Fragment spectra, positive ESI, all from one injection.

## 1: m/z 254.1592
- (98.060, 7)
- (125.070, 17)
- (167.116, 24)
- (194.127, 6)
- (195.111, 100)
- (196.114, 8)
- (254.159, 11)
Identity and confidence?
Tentatively Verpacamide A, NC(N)=NCCCC1NC(=O)C2CCCN2C1=O or a related isomer (C11H19N5O2, [M+H]+). Likely class: Carboxylic acids and derivatives. It comes off at 0.5 min.
Fragment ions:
  98.060 C5H8NO+
  125.070 C6H9N2O+
  194.127 C10H16N3O+
  254.159 precursor
Ranked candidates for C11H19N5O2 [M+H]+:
  Verpacamide A, NC(N)=NCCCC1NC(=O)C2CCCN2C1=O, p=0.59
  other, p=0.41

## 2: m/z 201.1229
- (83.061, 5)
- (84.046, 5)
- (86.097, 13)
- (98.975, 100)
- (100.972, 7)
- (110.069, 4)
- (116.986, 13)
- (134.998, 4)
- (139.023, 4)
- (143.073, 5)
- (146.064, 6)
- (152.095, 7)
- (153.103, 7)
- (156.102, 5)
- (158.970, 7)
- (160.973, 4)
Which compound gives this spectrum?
Fragments with one fitting formula: 153.103 C8H13N2O+, 86.097 C5H12N+, 83.061 C4H7N2+. No formula scored well. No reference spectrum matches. It comes off at 0.9 min.

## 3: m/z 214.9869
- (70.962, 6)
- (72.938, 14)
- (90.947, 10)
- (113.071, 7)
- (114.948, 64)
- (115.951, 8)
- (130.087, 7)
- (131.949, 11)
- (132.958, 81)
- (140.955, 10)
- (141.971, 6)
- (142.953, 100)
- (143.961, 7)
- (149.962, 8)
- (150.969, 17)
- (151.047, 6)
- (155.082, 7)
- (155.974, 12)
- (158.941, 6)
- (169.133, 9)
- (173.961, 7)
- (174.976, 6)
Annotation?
Reads as inorganic or metal-containing ion. It comes off at 1.0 min.

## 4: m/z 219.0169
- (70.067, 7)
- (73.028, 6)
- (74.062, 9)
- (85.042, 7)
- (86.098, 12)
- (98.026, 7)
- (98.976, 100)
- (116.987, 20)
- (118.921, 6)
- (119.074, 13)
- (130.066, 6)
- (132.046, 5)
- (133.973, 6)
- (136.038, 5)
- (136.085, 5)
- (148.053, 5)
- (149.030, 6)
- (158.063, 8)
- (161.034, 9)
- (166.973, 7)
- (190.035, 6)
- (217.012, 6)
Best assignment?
Reads as inorganic or metal-containing ion. A better scan would help confirm this. It comes off at 1.0 min.

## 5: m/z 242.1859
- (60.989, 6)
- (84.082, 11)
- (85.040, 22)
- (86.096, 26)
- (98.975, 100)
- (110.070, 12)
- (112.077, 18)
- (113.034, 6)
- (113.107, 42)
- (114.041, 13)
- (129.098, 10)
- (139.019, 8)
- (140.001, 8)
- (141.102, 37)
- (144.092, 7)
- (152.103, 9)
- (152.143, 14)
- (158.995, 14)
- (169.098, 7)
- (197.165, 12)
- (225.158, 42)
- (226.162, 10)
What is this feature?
Mass differences fit NH3 to 225.158, CH3NO to 197.165. Fragments with one fitting formula: 113.107 C6H13N2+, 86.096 C5H12N+, 85.040 C3H5N2O+, 84.082 C5H10N+. No formula scored well. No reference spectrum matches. It comes off at 1.0 min.

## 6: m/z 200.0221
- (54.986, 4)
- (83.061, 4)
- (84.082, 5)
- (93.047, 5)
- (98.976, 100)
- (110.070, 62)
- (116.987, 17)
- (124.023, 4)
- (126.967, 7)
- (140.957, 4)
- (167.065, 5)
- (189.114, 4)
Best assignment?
Reads as inorganic or metal-containing ion. It comes off at 1.1 min.

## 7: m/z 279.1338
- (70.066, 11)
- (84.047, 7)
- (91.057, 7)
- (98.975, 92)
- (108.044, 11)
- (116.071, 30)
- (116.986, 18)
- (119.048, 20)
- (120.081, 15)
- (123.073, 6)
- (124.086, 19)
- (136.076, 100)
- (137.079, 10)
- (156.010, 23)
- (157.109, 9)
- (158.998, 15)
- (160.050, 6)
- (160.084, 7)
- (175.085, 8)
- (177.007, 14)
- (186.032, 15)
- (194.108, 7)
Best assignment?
Tentatively tyrosyl-proline, NC(Cc1ccc(O)cc1)C(=O)N1CCCC1C(=O)O or a related isomer (C14H18N2O4, [M+H]+). Likely class: Carboxylic acids and derivatives. It comes off at 1.2 min.
Fragment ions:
  70.066 C4H8N+
  108.044 C6H6NO+
  116.071 C5H10NO2+
  119.048 C8H7O+
  120.081 C8H10N+
  136.076 C8H10NO+
  175.085 C10H11N2O+
Ranked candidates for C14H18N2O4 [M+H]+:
  tyrosyl-proline, NC(Cc1ccc(O)cc1)C(=O)N1CCCC1C(=O)O, p=0.41
  other, p=0.59

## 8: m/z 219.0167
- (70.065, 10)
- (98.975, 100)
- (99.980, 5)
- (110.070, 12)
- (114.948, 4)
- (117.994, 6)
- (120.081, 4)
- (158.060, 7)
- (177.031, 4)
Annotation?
Reads as inorganic or metal-containing ion. It comes off at 1.6 min.

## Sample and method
Mass spectrometer: impact
Medium: LB
Run type: medium control
Time: 72 h
Setting: static 24-well plate, 37 C
Dataset: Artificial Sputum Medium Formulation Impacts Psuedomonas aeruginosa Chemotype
Tags: artificial sputum medium, ASM, Biofilm
